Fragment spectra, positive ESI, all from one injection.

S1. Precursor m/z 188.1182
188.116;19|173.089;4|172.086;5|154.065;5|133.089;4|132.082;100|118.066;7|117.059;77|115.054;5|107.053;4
Low-mass fragments fit 118.066 C8H8N+, 115.054 C9H7+. It comes off at 2.9 min.

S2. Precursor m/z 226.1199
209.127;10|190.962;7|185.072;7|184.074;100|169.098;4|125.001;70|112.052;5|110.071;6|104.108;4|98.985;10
Ion formula probably C8H21NO4P+. This spectrum alone may not be enough to confirm it. (p = 0.62). It comes off at 0.3 min.
Annotated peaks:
- 98.985 H4O4P+
- 184.074 C5H15NO4P+ (C3H6 lost)

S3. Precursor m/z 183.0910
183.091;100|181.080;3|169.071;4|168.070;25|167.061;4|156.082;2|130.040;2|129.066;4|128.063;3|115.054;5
C12H11N2+; most likely C12H10N2 as [M+H]+. No structure assigned. It comes off at 2.5 min.

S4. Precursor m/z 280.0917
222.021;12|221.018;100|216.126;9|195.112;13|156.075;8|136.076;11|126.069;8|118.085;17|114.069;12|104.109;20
Tentatively Glycero-3-phosphocholine, C[N+](C)(C)CCOP(=O)([O-])OCC(O)CO (C8H20NO6P, [M+Na]+). Likely class: Glycerophospholipids. (p = 0.58). It comes off at 0.3 min.
Candidates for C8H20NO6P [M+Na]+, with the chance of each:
- Glycero-3-phosphocholine, C[N+](C)(C)CCOP(=O)([O-])OCC(O)CO: 58%
- beta-glycerylphosphocholine, C[N+](C)(C)CCOP(=O)([O-])OC(CO)CO: 13%
- something else: 29%
Annotated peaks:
- 136.076 C8H10NO+
- 221.018 C5H11NaO6P+ (C3H9N lost)

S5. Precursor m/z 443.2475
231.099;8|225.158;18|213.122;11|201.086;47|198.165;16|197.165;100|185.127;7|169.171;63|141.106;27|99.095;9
Low-mass fragments fit 169.171 C10H21N2+. It comes off at 2.7 min.

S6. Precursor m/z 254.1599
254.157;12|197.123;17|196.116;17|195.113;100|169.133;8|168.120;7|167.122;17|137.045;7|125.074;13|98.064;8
[M+H]+ of C11H19N5O2; a weak lead is Verpacamide A, NC(N)=NCCCC1NC(=O)C2CCCN2C1=O or something close to it. A better scan would help confirm this. (p = 0.57). It comes off at 0.5 min.
Candidates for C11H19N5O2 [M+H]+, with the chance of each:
- Verpacamide A, NC(N)=NCCCC1NC(=O)C2CCCN2C1=O: 57%
- something else: 43%
Annotated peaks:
- 137.045 C5H5N4O+
- 169.133 C9H17N2O+ (C2H3N3O lost)
- 195.113 C10H15N2O2+ (CH5N3 lost)

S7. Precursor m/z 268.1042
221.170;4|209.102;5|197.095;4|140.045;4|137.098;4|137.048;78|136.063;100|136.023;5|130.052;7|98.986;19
Likely Adenosine, Nc1ncnc2c1ncn2C1OC(CO)C(O)C1O (C10H13N5O4, [M+H]+). Likely class: Purine nucleosides. (p = 0.76). It comes off at 0.4 min.
Candidates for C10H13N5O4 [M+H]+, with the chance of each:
- Adenosine, Nc1ncnc2c1ncn2C1OC(CO)C(O)C1O: 76%
- something else: 24%
Annotated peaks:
- 140.045 C5H6N3O2+
- 209.102 C9H13N4O2+ (CHNO2 lost)

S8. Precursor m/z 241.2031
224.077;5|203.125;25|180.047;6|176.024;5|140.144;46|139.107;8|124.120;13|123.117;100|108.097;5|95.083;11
Low-mass fragments fit 140.144 C9H18N+. It comes off at 3.8 min.

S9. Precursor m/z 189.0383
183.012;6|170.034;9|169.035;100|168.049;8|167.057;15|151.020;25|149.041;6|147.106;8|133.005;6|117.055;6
Ion formula probably C6H6N4NaO2+. Another ion of the same compound would help confirm this. Much of the strong signal is not assigned to this ion. It comes off at 3.1 min.

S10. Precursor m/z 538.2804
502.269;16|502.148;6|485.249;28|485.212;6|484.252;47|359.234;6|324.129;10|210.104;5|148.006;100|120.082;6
C26H45NNaO7S+; most likely C26H45NO7S as [M+Na]+. No structure assigned. Likely class: Steroids and steroid derivatives. (p = 0.81). It comes off at 3.8 min.
Candidates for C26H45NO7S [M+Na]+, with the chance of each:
- taurohyocholic acid, CC(CCC(=O)NCCS(=O)(=O)O)C1CCC2C3C(O)C(O)C4CC(O)CCC4(C)C3CCC12C: 7%
- CC(CCC(=O)NCCS(=O)(=O)O)C1CCC2C3C(O)CC4CC(O)CCC4(C)C3(O)CCC12C: 4%
- something else: 89%
Annotated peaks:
- 120.082 C8H10N+
- 148.006 C4H6NO3S+
- 324.129 C16H22NO4S+

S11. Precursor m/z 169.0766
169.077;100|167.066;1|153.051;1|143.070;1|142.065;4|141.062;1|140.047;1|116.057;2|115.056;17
The ion is C11H9N2+. A better scan would help confirm this. It comes off at 2.6 min.

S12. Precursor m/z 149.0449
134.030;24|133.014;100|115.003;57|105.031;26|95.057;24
Ion formula probably C6H5N4O+. (p = 0.51). It comes off at 3.1 min.

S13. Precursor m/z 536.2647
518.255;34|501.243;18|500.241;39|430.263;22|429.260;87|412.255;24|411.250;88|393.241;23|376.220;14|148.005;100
C26H43NNaO7S+; most likely C26H43NO7S as [M+Na]+. No structure assigned. Likely class: Steroids and steroid derivatives. (p = 0.95). It comes off at 4.1 min.
Candidates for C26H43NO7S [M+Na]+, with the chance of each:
- 7-oxo-taurodeoxycholate, CC(CCC(=O)NCCS(=O)(=O)O)C1CCC2C3C(=O)CC4CC(O)CCC4(C)C3CC(O)C12C: 26%
- something else: 74%
Annotated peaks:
- 518.255 C26H41NNaO6S+ (H2O lost)

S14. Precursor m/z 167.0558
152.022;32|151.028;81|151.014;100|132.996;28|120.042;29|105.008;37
Ion formula probably C5H11O6+. A better scan would help confirm this. Much of the strong signal is not assigned to this ion. It comes off at 3.1 min.

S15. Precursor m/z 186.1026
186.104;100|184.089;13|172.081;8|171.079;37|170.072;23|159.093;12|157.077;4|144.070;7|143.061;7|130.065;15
C11H12N3+; most likely C11H11N3 as [M+H]+. No structure assigned. (p = 0.89). It comes off at 3.7 min.
Candidates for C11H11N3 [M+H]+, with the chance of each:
- N-methyl-5-phenylpyrimidin-2-amine, CNc1ncc(-c2ccccc2)cn1: 38%
- something else: 62%
Annotated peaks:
- 130.065 C9H8N+ (C2H4N2 lost)
- 143.061 C9H7N2+ (C2H5N lost)
- 159.093 C10H11N2+ (HCN lost)
- 170.072 C10H8N3+ (CH4 lost)
- 186.104 precursor

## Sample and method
Source given for the study: animalia
Instrument: maXis
Preparation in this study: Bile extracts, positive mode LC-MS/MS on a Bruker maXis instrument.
Method: positive mode LC-MS/MS, maXis
Material: bile
Data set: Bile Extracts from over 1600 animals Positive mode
